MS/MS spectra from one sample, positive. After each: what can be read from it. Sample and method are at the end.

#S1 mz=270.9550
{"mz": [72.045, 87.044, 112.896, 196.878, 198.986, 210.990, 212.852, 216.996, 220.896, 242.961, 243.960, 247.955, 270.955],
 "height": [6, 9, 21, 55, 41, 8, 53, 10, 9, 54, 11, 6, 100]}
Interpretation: Likely inorganic or metal-containing ion. Retention 0.3 min.

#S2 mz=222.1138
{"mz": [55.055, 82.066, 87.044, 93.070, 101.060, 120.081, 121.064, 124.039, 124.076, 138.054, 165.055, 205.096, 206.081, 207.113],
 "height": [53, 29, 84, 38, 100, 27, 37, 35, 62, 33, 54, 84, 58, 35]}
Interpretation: Low-mass fragments fit 124.076 C7H10NO+, 124.039 C6H6NO2+, 121.064 C8H9O+, 120.081 C8H10N+, 101.060 C5H9O2+, 93.070 C7H9+, 87.044 C4H7O2+, 82.066 C5H8N+, 55.055 C4H7+. Often a marker: 120.081 (phenylalanine immonium); isomers are possible. Retention 0.5 min.

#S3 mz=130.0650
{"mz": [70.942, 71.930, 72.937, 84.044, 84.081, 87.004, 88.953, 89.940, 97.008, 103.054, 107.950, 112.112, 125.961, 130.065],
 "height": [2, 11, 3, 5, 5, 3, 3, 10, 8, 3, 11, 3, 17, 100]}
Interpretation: Best ion formula, uncertain: C9H8N+. Retention 0.6 min.

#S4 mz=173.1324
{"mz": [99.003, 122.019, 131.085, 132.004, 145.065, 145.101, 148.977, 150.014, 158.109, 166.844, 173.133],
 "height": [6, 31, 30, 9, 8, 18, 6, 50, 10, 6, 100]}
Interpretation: Ion formula C13H17+; adduct and structure open. Retention 3.0 min.

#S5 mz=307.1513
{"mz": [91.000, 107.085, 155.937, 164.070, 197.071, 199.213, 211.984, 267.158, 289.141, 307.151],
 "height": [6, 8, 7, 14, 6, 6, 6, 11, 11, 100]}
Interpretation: Best ion formula, uncertain: C15H24NaO5+. A better scan would help confirm this. Retention 3.0 min.

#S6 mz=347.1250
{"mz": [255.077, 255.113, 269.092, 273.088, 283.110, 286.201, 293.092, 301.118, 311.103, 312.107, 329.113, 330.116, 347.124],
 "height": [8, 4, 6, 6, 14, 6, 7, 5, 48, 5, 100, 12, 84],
 "annotation": ["C14H11N2O3+ (C3H8O3 lost)", "C15H15N2O2+ (C2H4O4 lost)", "C15H13N2O3+ (C2H6O3 lost)", "", "", "", "C17H13N2O3+ (3 H2O lost)", "C16H17N2O4+ (CH2O2 lost)", "C17H15N2O4+ (2 H2O lost)", "", "C17H17N2O5+ (H2O lost)", "", "C17H19N2O6+ precursor"]}
Interpretation: Likely formula C17H18N2O6 ([M+H]+, ion C17H19N2O6+). Retention 3.1 min.
Candidates for C17H18N2O6 [M+H]+, with the chance of each: O=Cc1cc(CCC(=O)O)c(Cc2[nH]c(C=O)cc2CCC(=O)O)[nH]1 (0.21); not listed (0.79)

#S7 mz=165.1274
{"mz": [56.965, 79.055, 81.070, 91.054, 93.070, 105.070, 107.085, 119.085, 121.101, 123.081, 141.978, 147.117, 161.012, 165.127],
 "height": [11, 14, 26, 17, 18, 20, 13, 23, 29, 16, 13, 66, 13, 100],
 "annotation": ["", "C6H7+ (C5H10O lost)", "C6H9+ (C5H8O lost)", "C7H7+ (C4H10O lost)", "C7H9+ (C4H8O lost)", "C8H9+ (C3H8O lost)", "C8H11+ (C3H6O lost)", "C9H11+ (C2H6O lost)", "C9H13+ (C2H4O lost)", "C8H11O+ (C3H6 lost)", "", "C11H15+ (H2O lost)", "", "C11H17O+ precursor"]}
Interpretation: Likely formula C11H16O ([M+H]+, ion C11H17O+). Class: Organooxygen compounds. Retention 4.0 min.
Candidates for C11H16O [M+H]+, with the chance of each: bicyclo[5.3.1]undec-7-en-2-one, O=C1CCCCC2=CCCC1C2 (0.10); not listed (0.90)

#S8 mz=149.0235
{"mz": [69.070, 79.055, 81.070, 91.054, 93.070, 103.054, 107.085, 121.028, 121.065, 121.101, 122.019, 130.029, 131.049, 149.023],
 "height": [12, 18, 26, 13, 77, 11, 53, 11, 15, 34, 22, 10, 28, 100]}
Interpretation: Ion formula C8H5O3+; adduct and structure open. A better scan would help confirm this. Retention 4.3 min.

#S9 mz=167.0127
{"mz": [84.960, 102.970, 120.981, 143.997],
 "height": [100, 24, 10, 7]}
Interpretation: Likely inorganic or metal-containing ion. Retention 6.2 min.

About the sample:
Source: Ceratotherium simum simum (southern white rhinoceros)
MS platform: Q Exactive
Preparation in this study: Feces extracted with methanol-water (1:1); C18 reverse-phase UHPLC; Thermo Q Exactive, positive ESI, data-dependent LC-MS/MS.
Extract: methanol-water (1:1)
Material: feces
Sex: female
Latitude and longitude as deposited: 32.88 N, 117.23 W
Health: healthy
Method: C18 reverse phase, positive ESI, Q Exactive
Setting: zoo
Project: SD Zoo - Rhino fecal samples 2019
